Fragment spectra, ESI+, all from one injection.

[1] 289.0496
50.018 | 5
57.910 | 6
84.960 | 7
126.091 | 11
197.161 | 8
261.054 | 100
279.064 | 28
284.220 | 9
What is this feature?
Best ion formula, uncertain: C18H9O4+. (p = 0.72). Retention 1.0 min.
Annotated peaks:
- 261.054: C17H9O3+ (loss of CO)

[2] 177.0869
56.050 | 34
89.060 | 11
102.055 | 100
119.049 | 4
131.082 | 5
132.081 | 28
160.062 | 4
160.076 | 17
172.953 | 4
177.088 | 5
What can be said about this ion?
Tentatively Ethylenediaminediacetic acid, O=C(O)CNCCNCC(=O)O (C6H12N2O4, [M+H]+). (p = 0.69). Retention 0.9 min.
Structure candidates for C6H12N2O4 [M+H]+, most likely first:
- 0.69 Ethylenediaminediacetic acid, O=C(O)CNCCNCC(=O)O
- 0.11 2-[2-aminoethyl(carboxymethyl)amino]acetic acid, NCCN(CC(=O)O)CC(=O)O
- 0.20 other
Annotated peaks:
- 56.050: C3H6N+ (loss of C3H7NO4)
- 89.060: C4H9O2+ (loss of C2H4N2O2)
- 102.055: C4H8NO2+ (loss of C2H5NO2)
- 131.082: C5H11N2O2+ (loss of CH2O2)
- 177.088: C6H13N2O4+ precursor

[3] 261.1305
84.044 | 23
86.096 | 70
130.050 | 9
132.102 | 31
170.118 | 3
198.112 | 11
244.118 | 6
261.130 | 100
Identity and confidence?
Low-mass fragments fit 132.102 C6H14NO2+, 86.096 C5H12N+, 84.044 C4H6NO+. Often a marker: 86.096 (leucine or isoleucine immonium), 84.044 (glutamate or glutamine fragment); isomers are possible. Retention 0.9 min.

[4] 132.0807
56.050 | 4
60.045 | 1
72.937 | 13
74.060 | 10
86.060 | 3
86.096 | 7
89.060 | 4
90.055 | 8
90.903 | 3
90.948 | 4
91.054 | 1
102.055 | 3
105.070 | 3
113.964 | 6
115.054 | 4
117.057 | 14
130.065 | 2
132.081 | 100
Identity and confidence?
Ion formula C9H10N+; adduct and structure open. Retention 0.9 min.

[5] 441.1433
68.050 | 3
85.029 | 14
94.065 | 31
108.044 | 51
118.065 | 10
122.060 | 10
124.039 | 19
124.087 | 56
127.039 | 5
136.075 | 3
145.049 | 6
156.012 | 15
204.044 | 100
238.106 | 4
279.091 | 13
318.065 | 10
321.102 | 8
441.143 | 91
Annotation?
Likely Cc1cc(C)nc(NS(=O)(=O)c2ccc(NC3OC(CO)C(O)C(O)C3O)cc2)n1 (C18H24N4O7S, [M+H]+). (p = 0.72). Retention 0.9 min.
Structure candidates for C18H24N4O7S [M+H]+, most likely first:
- 0.72 Cc1cc(C)nc(NS(=O)(=O)c2ccc(NC3OC(CO)C(O)C(O)C3O)cc2)n1
- 0.28 other
Annotated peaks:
- 85.029: C4H5O2+
- 94.065: C6H8N+
- 108.044: C6H6NO+
- 118.065: C8H8N+
- 122.060: C7H8NO+
- 124.039: C6H6NO2+
- 124.087: C6H10N3+
- 127.039: C6H7O3+
- 145.049: C6H9O4+
- 156.012: C6H6NO2S+
- 279.091: C12H15N4O2S+ (loss of C6H10O5)
- 318.065: C12H16NO7S+ (loss of C6H9N3)
- 321.102: C14H17N4O3S+ (loss of C4H8O4)
- 441.143: C18H25N4O7S+ precursor

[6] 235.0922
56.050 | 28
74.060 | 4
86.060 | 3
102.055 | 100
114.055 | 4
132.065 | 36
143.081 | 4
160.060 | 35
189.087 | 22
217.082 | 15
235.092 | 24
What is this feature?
Likely Ethylenediaminetriacetic acid, O=C(O)CNCCN(CC(=O)O)CC(=O)O (C8H14N2O6, [M+H]+). Likely class: Carboxylic acids and derivatives. (p = 0.71). Retention 0.9 min.
Structure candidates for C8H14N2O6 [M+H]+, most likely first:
- 0.71 Ethylenediaminetriacetic acid, O=C(O)CNCCN(CC(=O)O)CC(=O)O
- 0.29 other
Annotated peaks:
- 56.050: C3H6N+ (loss of C5H9NO6)
- 74.060: C3H8NO+ (loss of C5H7NO5)
- 102.055: C4H8NO2+ (loss of C4H7NO4)
- 132.065: C5H10NO3+ (loss of C3H5NO3)
- 160.060: C6H10NO4+ (loss of C2H5NO2)
- 189.087: C7H13N2O4+ (loss of CH2O2)
- 217.082: C8H13N2O5+ (loss of H2O)
- 235.092: C8H15N2O6+ precursor

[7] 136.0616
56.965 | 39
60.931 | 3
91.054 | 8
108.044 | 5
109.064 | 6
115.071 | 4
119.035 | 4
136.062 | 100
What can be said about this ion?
Best ion formula, uncertain: C5H6N5+. Retention 1.0 min.

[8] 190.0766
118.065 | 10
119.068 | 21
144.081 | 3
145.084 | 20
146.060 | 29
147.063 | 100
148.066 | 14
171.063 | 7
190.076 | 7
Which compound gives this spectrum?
Likely siloxane background ion. (p = 0.95). Retention 0.9 min.

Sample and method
Sample origin: Mus musculus
Mass spectrometer: Q Exactive
Study design: Male C57BL/6N mice were immunized with heat-killed Mycobacterium vaccae or vehicle, then exposed to normal light:dark cycles or chronic disruption of rhythms, followed by acute social defeat or home cage control. Plasma metabolome was profiled by LC-MS/MS on day 64.
Preparation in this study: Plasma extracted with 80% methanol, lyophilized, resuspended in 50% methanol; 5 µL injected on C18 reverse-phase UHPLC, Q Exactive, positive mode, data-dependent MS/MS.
Sample metadata: treatment: heat-killed Mycobacterium vaccae immunization; strain: C57BL/6N; time: day 64; material: blood plasma; method: C18 reverse phase, positive mode, Q Exactive; latitude and longitude as deposited: 40.10 N, 107.25 W; social defeat: yes; setting: normal light:dark cycle
Data set: ONR Primary - plasma
Keywords: GNPS, sleep, metabolomics
